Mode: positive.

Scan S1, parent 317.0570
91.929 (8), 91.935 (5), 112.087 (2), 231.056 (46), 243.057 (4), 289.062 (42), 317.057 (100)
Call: Mass differences fit CO to 289.062, C3H2O3 to 231.056. Formula candidates: C12H15Cl2N4O2+ (score 0.09, explains 77%). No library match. Retention time: 92 s.

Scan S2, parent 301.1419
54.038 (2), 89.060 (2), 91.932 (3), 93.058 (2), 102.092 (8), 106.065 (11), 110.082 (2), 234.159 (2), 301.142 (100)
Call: Low-mass fragments fit 106.065 C7H8N+, 89.060 C4H9O2+. No confident formula. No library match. Retention time: 85 s.

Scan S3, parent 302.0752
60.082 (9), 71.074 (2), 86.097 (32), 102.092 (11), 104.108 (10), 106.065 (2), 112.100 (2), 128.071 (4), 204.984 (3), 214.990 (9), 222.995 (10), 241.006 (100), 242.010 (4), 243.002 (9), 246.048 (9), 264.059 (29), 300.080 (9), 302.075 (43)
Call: Ion formula probably C18H9FN3O+. May be an in-source fragment. Retention time: 96 s.

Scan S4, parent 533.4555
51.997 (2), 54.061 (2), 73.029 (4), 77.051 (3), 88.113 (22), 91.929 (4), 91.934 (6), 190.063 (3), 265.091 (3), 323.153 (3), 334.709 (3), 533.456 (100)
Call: Composition C32H62NaO4+; not identified further. Another ion of the same compound would help confirm this. Retention time: 56 s.

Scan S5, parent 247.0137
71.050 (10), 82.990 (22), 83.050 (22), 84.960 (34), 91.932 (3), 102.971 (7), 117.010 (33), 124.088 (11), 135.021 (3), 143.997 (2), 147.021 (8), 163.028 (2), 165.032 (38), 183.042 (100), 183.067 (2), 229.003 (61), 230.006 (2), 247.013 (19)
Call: Likely formula C5H12O7P2 ([M+H]+, ion C5H13O7P2+). Estimated probability 0.89. Retention time: 93 s.
Peak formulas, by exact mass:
- 247.013: C5H13O7P2+ (precursor)
- 229.003: C5H11O6P2+
- 165.032: C5H10O4P+
- 147.021: C5H8O3P+
- 83.050: C5H7O+
- 82.990: H4O3P+
- 71.050: C4H7O+

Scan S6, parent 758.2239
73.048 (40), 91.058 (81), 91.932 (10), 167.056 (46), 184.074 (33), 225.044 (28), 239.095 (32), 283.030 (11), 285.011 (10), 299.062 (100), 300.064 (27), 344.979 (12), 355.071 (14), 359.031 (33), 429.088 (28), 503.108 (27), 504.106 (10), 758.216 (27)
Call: Likely siloxane background ion. Estimated probability 0.95. Retention time: 63 s.

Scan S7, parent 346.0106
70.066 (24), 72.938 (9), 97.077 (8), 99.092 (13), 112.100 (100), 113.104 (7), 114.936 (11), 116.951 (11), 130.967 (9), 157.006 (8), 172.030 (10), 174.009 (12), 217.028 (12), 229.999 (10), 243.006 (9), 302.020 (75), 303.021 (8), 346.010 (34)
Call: Mass differences fit CO2 to 302.020. Low-mass fragments fit 99.092 C5H11N2+, 97.077 C5H9N2+, 70.066 C4H8N+. No confident formula. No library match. Retention time: 91 s.

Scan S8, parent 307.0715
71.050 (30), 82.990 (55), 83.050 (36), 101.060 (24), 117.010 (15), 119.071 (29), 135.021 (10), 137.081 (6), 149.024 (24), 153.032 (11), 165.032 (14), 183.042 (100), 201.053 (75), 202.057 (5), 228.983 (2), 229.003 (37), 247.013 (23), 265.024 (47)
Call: Mass differences fit C3H6 to 265.024. Low-mass fragments fit 119.071 C5H11O3+. No confident formula. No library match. Retention time: 94 s.

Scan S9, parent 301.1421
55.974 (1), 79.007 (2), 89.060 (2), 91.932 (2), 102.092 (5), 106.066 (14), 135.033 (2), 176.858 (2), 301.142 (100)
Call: Low-mass fragments fit 106.066 C7H8N+, 89.060 C4H9O2+. No confident formula. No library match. Retention time: 60 s.

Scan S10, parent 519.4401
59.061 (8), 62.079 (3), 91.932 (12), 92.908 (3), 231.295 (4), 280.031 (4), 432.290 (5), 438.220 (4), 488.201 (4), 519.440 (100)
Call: Composition C31H60NaO4+; not identified further. Another ion of the same compound would help confirm this. Retention time: 81 s.

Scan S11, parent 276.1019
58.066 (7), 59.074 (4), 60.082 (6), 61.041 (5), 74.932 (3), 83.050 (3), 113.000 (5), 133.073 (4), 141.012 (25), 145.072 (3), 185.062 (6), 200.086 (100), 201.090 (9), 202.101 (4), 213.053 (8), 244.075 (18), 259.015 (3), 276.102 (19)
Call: Mass differences fit CH4O to 244.075. Low-mass fragments fit 60.082 C3H10N+, 58.066 C3H8N+. Formula candidates: C10H18N3O4S+ (score 0.34, explains 75%). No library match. Retention time: 96 s.

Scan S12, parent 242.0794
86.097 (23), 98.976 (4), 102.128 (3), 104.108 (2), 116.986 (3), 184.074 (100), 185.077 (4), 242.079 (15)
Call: Low-mass fragments fit 86.097 C5H12N+. Formula candidates: C7H17NO6P+ (score 0.37, explains 74%). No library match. Retention time: 95 s.

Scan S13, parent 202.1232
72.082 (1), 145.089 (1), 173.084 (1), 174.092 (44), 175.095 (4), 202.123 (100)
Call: [M+H]+ of C13H15NO; best candidate, uncertain: 6-ethoxy-2,4-dimethylquinoline, CCOc1ccc2nc(C)cc(C)c2c1. Estimated probability 0.66. Retention time: 68 s.
Chance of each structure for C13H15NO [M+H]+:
- 6-ethoxy-2,4-dimethylquinoline, CCOc1ccc2nc(C)cc(C)c2c1: 66%
- not listed: 34%
Peak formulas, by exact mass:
- 202.123: C13H16NO+ (precursor)
- 174.092: C11H12NO+

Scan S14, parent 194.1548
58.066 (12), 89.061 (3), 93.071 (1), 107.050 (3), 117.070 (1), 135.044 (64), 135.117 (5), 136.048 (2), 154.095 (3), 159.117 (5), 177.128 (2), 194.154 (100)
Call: Likely formula C12H19NO ([M+H]+, ion C12H20NO+). Retention time: 57 s.

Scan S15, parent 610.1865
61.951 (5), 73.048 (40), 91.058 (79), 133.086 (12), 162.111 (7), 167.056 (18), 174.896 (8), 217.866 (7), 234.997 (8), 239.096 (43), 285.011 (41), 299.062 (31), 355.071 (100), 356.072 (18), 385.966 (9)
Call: Likely siloxane background ion. Estimated probability 0.95. Retention time: 92 s.

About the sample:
Species: Homo sapiens
Mass spectrometer: Q-Exactive
Preparation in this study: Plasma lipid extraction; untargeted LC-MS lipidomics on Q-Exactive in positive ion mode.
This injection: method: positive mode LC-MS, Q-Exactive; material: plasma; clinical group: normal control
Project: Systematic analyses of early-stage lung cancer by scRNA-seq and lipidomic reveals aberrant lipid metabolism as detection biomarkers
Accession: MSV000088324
